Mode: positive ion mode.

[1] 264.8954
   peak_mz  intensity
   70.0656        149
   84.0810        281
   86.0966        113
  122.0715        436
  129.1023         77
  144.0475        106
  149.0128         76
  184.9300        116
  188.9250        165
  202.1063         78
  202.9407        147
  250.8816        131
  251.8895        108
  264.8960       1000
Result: Precursor loses HPO3 to 184.9300. Retention time: 28 s.

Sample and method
Species: Mus musculus
Acquired on: Q Exactive
Preparation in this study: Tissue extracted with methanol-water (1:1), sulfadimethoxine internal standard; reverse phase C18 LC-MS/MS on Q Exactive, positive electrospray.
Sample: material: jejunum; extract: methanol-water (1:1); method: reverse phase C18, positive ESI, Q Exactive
Data set: ABX 3D Mouse Plates 1-16
